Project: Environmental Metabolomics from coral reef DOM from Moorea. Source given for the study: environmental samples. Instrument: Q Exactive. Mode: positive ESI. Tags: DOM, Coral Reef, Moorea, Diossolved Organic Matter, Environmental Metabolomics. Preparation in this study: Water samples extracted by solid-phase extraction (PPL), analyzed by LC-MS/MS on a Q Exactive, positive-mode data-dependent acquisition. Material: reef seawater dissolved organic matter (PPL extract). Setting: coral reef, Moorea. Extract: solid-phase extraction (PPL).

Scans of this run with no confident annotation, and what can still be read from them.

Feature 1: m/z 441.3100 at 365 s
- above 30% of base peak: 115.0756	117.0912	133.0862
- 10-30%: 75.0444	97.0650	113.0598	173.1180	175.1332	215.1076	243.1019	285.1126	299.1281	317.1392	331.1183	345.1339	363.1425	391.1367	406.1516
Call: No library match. No confident formula. Low-mass fragments fit 173.1180 C9H17O3+, 133.0862 C6H13O3+, 117.0912 C6H13O2+, 115.0756 C6H11O2+, 113.0598 C6H9O2+, 97.0650 C6H9O+, 75.0444 C3H7O2+.

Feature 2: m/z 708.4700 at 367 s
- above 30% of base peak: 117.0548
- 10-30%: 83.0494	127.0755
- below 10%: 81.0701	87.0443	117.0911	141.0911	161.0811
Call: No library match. Tentative formulas, best first: C39H66NO10+ 0.60. Assuming C39H66NO10+: peaks explained: 161.0811 C7H13O4+, 141.0911 C8H13O2+, 127.0755 C7H11O2+, 117.0911 C6H13O2+, 117.0548 C5H9O3+, 87.0443 C4H7O2+, 83.0494 C5H7O+, 81.0701 C6H9+.

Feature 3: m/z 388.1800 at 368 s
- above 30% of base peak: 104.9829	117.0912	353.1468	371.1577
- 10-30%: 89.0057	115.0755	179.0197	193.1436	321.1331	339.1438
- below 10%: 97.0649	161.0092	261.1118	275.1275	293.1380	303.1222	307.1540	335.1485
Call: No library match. No confident formula. Low-mass fragments fit 117.0912 C6H13O2+, 115.0755 C6H11O2+, 97.0649 C6H9O+.

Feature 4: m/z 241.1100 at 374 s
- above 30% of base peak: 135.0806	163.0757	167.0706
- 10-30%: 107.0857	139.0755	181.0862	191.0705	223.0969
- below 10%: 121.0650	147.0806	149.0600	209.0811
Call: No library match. No confident formula. Low-mass fragments fit 135.0806 C9H11O+, 107.0857 C8H11+.

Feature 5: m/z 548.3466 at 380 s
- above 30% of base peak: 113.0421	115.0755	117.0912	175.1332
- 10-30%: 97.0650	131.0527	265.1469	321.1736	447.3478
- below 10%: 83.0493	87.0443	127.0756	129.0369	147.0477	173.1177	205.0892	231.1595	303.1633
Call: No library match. No confident formula. Low-mass fragments fit 173.1177 C9H17O3+, 127.0756 C7H11O2+, 117.0912 C6H13O2+, 115.0755 C6H11O2+, 97.0650 C6H9O+, 83.0493 C5H7O+.

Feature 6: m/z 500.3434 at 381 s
- above 30% of base peak: 83.0494 [C5H7O+]	127.0756 [C7H11O2+]
- 10-30%: 81.0702 [C6H9+]	87.0443 [C4H7O2+]	99.0442 [C5H7O2+]	101.0599 [C5H9O2+]	109.0650 [C7H9O+]	113.0598 [C6H9O2+]	115.0756 [C6H11O2+]	129.0912 [C7H13O2+]	137.0599 [C8H9O2+]	141.0911 [C8H13O2+]	405.1519	433.1448	447.3460	451.1576	465.1685	483.3164 [C23H47O10+]
Call: C23H50NO10+; most likely C23H46O10 as [M+NH4]+. No structure assigned.

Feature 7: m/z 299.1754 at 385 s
- above 30% of base peak: 122.0238 [C6H4NO2+]	215.0820 [C12H11N2O2+]	299.1763 [precursor]
- 10-30%: 146.0603 [C9H8NO+]
- below 10%: 119.0857 [C9H11+]	133.1013 [C10H13+]	161.0962 [C11H13O+]	175.0752 [C11H11O2+]	175.1117 [C12H15O+]	179.0710	179.1067 [C11H15O2+]	189.0912 [C12H13O2+]	193.0864	203.1067 [C13H15O2+]	207.1020	221.1172	249.1124	267.1228
Call: Ion formula C18H23N2O2+; adduct and structure open. A better scan would help confirm this.

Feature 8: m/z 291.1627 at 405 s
- above 30% of base peak: 189.0946 [C9H17O2S+]	235.1003 [C10H19O4S+]	291.1626 [precursor]
- 10-30%: 89.0235 [C3H5O3+]	133.0320 [C5H9O2S+]	217.0897 [C10H17O3S+]
- below 10%: 111.0442 [C6H7O2+]	157.1014 [C12H13+]	161.0270 [C6H9O3S+]	171.1168 [C13H15+]	179.0377 [C6H11O4S+]	185.1326 [C14H17+]	201.1120 [C10H17O4+]	203.1068	231.1014	231.1371	245.1547	273.1481
Call: C14H27O4S+; most likely C14H26O4S as [M+H]+. No structure assigned.

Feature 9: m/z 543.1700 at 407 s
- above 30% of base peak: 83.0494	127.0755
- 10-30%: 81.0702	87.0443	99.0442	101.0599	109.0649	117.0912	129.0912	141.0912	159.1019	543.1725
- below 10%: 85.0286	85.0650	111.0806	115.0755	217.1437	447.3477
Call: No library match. Tentative formulas, best first: C24H31O14+ 0.35. Low-mass fragments fit 159.1019 C8H15O3+, 141.0912 C8H13O2+, 129.0912 C7H13O2+, 127.0755 C7H11O2+, 117.0912 C6H13O2+, 115.0755 C6H11O2+, 111.0806 C7H11O+, 109.0649 C7H9O+, 101.0599 C5H9O2+, 99.0442 C5H7O2+, 87.0443 C4H7O2+, 85.0650 C5H9O+, 85.0286 C4H5O2+, 83.0494 C5H7O+, 81.0702 C6H9+.

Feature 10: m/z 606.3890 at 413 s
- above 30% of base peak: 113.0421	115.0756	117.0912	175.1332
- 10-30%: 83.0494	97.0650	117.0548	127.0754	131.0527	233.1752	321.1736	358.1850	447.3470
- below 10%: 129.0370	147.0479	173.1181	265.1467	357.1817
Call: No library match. No confident formula. Low-mass fragments fit 173.1181 C9H17O3+, 127.0754 C7H11O2+, 117.0912 C6H13O2+, 117.0548 C5H9O3+, 115.0756 C6H11O2+, 97.0650 C6H9O+, 83.0494 C5H7O+.

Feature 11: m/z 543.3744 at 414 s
- above 30% of base peak: 83.0494 [C5H7O+]	127.0756 [C7H11O2+]
- 10-30%: 81.0702 [C6H9+]	87.0443 [C4H7O2+]	99.0442 [C5H7O2+]	101.0600 [C5H9O2+]	109.0650 [C7H9O+]	115.0755 [C6H11O2+]	117.0912 [C6H13O2+]	129.0911 [C7H13O2+]	141.0912 [C8H13O2+]	159.1019 [C8H15O3+]
- below 10%: 85.0650 [C5H9O+]	111.0805 [C7H11O+]	185.1178 [C10H17O3+]	217.1435 [C11H21O4+]	447.3487	543.3732 [precursor]
Call: C26H55O11+; most likely C26H54O11 as [M+H]+. No structure assigned.

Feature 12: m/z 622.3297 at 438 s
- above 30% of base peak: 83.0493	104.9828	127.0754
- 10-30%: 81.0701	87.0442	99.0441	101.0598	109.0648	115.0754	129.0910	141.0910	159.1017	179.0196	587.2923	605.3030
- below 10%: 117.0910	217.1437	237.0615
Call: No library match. No confident formula. Mass differences fit NH3 to 605.3030, H2O + NH3 to 587.2923. Low-mass fragments fit 159.1017 C8H15O3+, 141.0910 C8H13O2+, 129.0910 C7H13O2+, 127.0754 C7H11O2+, 117.0910 C6H13O2+, 115.0754 C6H11O2+, 109.0648 C7H9O+, 101.0598 C5H9O2+, 99.0441 C5H7O2+, 87.0442 C4H7O2+, 83.0493 C5H7O+, 81.0701 C6H9+.

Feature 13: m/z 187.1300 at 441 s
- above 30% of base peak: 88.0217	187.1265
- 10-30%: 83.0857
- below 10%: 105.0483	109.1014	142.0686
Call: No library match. No confident formula.

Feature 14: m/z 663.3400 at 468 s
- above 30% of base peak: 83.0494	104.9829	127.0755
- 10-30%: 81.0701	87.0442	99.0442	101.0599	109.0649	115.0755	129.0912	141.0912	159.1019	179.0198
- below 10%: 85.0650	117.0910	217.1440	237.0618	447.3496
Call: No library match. No confident formula. Low-mass fragments fit 159.1019 C8H15O3+, 141.0912 C8H13O2+, 129.0912 C7H13O2+, 127.0755 C7H11O2+, 117.0910 C6H13O2+, 115.0755 C6H11O2+, 109.0649 C7H9O+, 101.0599 C5H9O2+, 99.0442 C5H7O2+, 87.0442 C4H7O2+, 85.0650 C5H9O+, 83.0494 C5H7O+, 81.0701 C6H9+.

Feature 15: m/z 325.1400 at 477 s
- above 30% of base peak: 233.1170 [C14H17O3+]	265.1192 [C13H17N2O4+]	325.1368 [precursor]
- 10-30%: 145.1014 [C11H13+]	159.1173 [C12H15+]	173.0963 [C12H13O+]	187.1118 [C13H15O+]	191.0829	205.1228 [C13H17O2+]	215.1070 [C14H15O2+]	219.1021 [C13H15O3+]	219.1381 [C14H19O2+]	247.1328	250.0952 [C12H14N2O4+•]	251.1053	265.1447	275.1280	293.1387
Call: Tentative composition C15H21N2O6+. The call may need more than this one scan.
